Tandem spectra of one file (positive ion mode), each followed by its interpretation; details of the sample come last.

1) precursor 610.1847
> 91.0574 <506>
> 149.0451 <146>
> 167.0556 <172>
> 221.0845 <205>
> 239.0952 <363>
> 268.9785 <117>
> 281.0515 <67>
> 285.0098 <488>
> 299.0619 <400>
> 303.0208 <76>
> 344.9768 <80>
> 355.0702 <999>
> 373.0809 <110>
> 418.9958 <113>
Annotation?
Reads as siloxane background ion. Confidence 0.95. RT = 767 s

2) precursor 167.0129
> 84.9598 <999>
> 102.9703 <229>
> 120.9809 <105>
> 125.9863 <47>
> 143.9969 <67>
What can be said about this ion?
Reads as inorganic or metal-containing ion. Confidence 0.80. RT = 788 s

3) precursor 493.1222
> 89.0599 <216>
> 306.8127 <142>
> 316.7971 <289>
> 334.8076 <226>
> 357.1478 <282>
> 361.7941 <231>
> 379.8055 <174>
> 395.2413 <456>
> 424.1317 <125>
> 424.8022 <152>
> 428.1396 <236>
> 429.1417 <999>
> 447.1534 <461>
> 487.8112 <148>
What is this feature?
Low-mass fragments fit 89.0599 C4H9O2+. RT = 785 s

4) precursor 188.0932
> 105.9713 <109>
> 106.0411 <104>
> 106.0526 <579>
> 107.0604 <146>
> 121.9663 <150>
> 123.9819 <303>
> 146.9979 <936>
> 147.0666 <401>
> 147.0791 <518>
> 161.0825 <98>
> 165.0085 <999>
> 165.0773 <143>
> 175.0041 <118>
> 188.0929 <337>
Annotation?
Composition C9H10N5+; not identified further. This scan alone may not settle the call. Much of the strong signal is not assigned to this ion. RT = 780 s

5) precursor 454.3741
> 85.1013 <160> (C6H13+)
> 87.0441 <22>
> 89.0598 <999> (C4H9O2+)
> 107.0701 <36>
> 133.0860 <597> (C6H13O3+)
> 177.1119 <181> (C8H17O4+)
> 195.1225 <43> (C8H19O5+)
> 239.1490 <52> (C10H23O6+)
> 248.0478 <23>
> 264.8730 <27>
> 283.1754 <378> (C12H27O7+ loss of C11H25N)
> 331.9939 <25>
> 431.1351 <37>
> 437.3477 <114> (C23H49O7+ loss of NH3)
What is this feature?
Tentatively CCCCCCCCCCCOCCOCCOCCOCCOCCOCCO or a related isomer (C23H48O7, [M+NH4]+). Likely class: Organooxygen compounds. Confidence 0.66. RT = 789 s.
Possible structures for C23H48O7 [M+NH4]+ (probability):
  CCCCCCCCCCCOCCOCCOCCOCCOCCOCCO: 0.66
  none of these: 0.34

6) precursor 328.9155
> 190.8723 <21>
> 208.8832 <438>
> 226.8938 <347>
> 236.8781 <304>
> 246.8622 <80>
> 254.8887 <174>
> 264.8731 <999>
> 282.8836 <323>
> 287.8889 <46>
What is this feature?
Reads as inorganic or metal-containing ion. Confidence 0.80. RT = 789 s

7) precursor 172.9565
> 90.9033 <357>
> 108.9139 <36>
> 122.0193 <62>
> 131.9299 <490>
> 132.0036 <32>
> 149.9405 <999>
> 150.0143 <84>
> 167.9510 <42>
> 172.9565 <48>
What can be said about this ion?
Reads as inorganic or metal-containing ion. Confidence 0.80. RT = 788 s

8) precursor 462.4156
> 91.0544 <118> (C7H7+)
> 93.0700 <86> (C7H9+)
> 119.0857 <999> (C9H11+)
> 121.1013 <61> (C9H13+)
> 125.0962 <46> (C8H13O+)
> 136.1123 <111>
> 137.0959 <25>
> 151.1119 <226> (C10H15O+)
> 168.1384 <64> (C10H18NO+)
> 183.1379 <27>
What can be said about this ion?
C26H56NO5+; most likely C26H52O5 as [M+NH4]+. No structure assigned. This scan alone may not settle the call. Confidence 0.84. RT = 762 s.
Possible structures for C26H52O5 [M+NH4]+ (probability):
  CCCCCCCCCCCOCCOCCOCCOC(=O)CCCCCCCC (in silico): 0.16
  none of these: 0.84

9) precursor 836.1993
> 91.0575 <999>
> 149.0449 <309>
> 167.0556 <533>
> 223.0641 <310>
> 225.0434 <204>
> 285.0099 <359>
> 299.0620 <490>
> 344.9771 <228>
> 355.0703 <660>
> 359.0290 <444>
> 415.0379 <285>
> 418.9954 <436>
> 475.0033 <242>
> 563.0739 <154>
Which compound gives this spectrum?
Reads as siloxane background ion. Confidence 0.95. RT = 784 s

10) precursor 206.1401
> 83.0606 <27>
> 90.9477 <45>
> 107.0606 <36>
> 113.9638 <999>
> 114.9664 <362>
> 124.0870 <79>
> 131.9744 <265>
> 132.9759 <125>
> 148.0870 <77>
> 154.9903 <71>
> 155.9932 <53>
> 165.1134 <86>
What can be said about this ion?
Composition C10H16N5+; not identified further. Another ion of the same compound would help confirm this. Much of the strong signal is not assigned to this ion. RT = 786 s

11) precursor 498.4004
> 85.1013 <140> (C6H13+)
> 87.0441 <28>
> 89.0598 <999> (C4H9O2+)
> 99.1169 <28>
> 117.0913 <22>
> 133.0860 <690> (C6H13O3+)
> 177.1123 <146> (C8H17O4+)
> 221.1390 <34>
> 239.1496 <41> (C10H23O6+)
> 283.1757 <45> (C12H27O7+)
> 327.2017 <282> (C14H31O8+ loss of C11H25N)
> 336.1675 <21>
> 434.1335 <24>
> 481.3750 <105> (C25H53O8+ loss of NH3)
Which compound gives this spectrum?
Tentatively CCCCCCCCCCCOCCOCCOCCOCCOCCOCCOCCO or a related isomer (C25H52O8, [M+NH4]+). Likely class: Organooxygen compounds. Confidence 0.51. RT = 789 s.
Possible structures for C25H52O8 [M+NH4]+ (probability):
  CCCCCCCCCCCOCCOCCOCCOCCOCCOCCOCCO: 0.33
  none of these: 0.67

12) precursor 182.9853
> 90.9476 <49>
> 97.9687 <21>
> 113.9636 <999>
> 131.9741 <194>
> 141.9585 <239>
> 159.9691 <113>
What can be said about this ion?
Reads as inorganic or metal-containing ion. Confidence 0.80. RT = 786 s

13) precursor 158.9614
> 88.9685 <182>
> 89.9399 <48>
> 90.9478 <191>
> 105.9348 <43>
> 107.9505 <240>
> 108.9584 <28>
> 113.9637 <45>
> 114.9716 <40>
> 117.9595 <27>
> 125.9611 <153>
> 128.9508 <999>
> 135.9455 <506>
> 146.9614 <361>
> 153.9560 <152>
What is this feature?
Reads as inorganic or metal-containing ion. Confidence 0.80. RT = 790 s

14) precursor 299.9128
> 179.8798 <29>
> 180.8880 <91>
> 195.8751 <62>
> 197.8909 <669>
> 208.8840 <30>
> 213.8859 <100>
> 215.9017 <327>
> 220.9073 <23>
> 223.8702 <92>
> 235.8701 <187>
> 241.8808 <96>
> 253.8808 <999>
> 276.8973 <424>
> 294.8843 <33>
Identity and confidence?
Reads as inorganic or metal-containing ion. Confidence 0.80. RT = 791 s

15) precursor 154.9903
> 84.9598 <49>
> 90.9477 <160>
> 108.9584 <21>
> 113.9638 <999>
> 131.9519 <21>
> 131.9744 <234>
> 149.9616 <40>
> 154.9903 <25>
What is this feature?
Reads as inorganic or metal-containing ion. Confidence 0.80. RT = 786 s

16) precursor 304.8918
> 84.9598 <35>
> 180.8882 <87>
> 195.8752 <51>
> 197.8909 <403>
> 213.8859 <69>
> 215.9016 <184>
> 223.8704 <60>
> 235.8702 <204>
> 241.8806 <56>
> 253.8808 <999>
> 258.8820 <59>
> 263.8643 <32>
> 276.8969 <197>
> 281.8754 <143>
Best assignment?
Reads as inorganic or metal-containing ion. Confidence 0.80. RT = 790 s

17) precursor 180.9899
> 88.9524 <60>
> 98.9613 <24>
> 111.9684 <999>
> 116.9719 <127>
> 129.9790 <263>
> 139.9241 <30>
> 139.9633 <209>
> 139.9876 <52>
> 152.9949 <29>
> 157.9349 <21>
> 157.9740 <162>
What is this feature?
Reads as inorganic or metal-containing ion. Confidence 0.80. RT = 787 s

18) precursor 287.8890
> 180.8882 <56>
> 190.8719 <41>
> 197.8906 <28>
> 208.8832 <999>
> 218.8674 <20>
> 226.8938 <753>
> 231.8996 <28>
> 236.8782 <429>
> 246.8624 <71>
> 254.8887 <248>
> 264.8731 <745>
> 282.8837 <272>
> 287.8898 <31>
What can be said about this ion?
Reads as inorganic or metal-containing ion. Confidence 0.80. RT = 788 s

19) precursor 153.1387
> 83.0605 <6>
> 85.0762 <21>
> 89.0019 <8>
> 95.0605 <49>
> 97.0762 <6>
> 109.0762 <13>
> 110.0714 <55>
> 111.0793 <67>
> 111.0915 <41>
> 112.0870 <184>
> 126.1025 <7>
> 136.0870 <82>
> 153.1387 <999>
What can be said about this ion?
Tentative composition C9H17N2+. The call may need more than this one scan. RT = 772 s

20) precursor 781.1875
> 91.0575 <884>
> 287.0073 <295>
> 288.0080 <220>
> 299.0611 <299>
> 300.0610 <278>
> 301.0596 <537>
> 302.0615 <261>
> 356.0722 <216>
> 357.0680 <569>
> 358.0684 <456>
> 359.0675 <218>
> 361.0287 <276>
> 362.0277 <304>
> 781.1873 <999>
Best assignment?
Unknown. RT = 778 s

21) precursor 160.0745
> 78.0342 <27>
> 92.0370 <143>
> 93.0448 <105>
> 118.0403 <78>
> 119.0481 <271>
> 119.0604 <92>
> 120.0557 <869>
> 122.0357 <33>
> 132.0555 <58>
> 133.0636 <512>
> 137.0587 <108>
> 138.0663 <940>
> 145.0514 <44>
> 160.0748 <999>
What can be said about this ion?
Mass differences fit HCN to 133.0636. Low-mass fragments fit 132.0555 C7H6N3+, 120.0557 C6H6N3+, 119.0604 C7H7N2+, 118.0403 C6H4N3+, 93.0448 C5H5N2+. RT = 757 s

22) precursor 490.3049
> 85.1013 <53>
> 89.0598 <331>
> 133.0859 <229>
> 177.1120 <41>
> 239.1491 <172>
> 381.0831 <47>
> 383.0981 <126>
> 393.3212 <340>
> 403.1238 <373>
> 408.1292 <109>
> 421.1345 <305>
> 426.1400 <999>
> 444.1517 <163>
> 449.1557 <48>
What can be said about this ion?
Low-mass fragments fit 133.0859 C6H13O3+, 89.0598 C4H9O2+, 85.1013 C6H13+. RT = 791 s

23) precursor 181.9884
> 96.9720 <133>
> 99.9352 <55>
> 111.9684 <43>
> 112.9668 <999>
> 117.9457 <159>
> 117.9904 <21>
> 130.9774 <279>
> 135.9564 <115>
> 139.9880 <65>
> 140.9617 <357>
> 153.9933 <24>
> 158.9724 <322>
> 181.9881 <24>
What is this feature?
Reads as inorganic or metal-containing ion. Confidence 0.80. RT = 787 s

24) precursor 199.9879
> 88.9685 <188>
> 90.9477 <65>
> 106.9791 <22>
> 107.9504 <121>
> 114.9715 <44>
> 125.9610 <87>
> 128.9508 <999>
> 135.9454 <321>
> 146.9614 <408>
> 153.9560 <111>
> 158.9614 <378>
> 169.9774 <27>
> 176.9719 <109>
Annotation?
Reads as inorganic or metal-containing ion. Confidence 0.80. RT = 791 s

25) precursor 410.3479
> 80.9484 <31>
> 85.1014 <173> (C6H13+)
> 89.0599 <999>
> 133.0860 <734>
> 151.0966 <84> (C6H15O4+)
> 177.1122 <135>
> 195.1224 <85> (C8H19O5+)
> 216.9229 <22>
> 239.1492 <701> (C10H23O6+ loss of C11H25N)
> 343.1321 <33>
> 369.1477 <467>
> 384.7177 <20>
> 393.3217 <165> (C21H45O6+ loss of NH3)
Best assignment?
Tentatively 2-[2-[2-[2-(2-undecoxyethoxy)ethoxy]ethoxy]ethoxy]ethanol, CCCCCCCCCCCOCCOCCOCCOCCOCCO or a related isomer (C21H44O6, [M+NH4]+). Likely class: Organooxygen compounds. Confidence 0.65. RT = 784 s.
Possible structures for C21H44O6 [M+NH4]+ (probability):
  2-[2-[2-[2-(2-undecoxyethoxy)ethoxy]ethoxy]ethoxy]ethanol, CCCCCCCCCCCOCCOCCOCCOCCOCCO: 0.65
  CC(C)CCCCCCCCOCCOCCOCCOCCOCCO: 0.05
  none of these: 0.30

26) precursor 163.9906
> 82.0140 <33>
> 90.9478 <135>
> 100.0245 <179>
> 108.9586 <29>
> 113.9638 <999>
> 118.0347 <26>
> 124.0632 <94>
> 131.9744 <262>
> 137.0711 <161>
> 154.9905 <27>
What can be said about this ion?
Likely iron adduct ion: FeC5H6N3+. Confidence 0.90. RT = 788 s

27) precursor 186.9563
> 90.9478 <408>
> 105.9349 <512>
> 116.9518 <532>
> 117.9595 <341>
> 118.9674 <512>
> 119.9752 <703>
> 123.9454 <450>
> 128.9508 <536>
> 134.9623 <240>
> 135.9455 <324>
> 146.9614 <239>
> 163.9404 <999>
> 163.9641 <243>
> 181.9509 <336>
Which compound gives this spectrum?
Reads as inorganic or metal-containing ion. Confidence 0.80. RT = 791 s

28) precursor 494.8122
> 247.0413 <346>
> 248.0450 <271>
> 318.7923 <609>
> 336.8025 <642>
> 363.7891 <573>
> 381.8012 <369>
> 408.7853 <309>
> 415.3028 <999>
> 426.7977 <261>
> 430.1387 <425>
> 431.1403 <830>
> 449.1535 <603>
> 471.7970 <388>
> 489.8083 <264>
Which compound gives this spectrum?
Reads as inorganic or metal-containing ion. This scan alone may not settle the call. Confidence 0.78. RT = 787 s

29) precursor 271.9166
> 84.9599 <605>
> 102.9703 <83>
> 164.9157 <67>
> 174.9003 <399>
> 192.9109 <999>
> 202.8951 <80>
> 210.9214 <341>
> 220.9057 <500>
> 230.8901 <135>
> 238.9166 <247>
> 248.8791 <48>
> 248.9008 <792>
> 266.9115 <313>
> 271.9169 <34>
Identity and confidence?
Reads as inorganic or metal-containing ion. Confidence 0.80. RT = 789 s

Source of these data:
Source given for the study: environmental samples
MS platform: Q Exactive
Study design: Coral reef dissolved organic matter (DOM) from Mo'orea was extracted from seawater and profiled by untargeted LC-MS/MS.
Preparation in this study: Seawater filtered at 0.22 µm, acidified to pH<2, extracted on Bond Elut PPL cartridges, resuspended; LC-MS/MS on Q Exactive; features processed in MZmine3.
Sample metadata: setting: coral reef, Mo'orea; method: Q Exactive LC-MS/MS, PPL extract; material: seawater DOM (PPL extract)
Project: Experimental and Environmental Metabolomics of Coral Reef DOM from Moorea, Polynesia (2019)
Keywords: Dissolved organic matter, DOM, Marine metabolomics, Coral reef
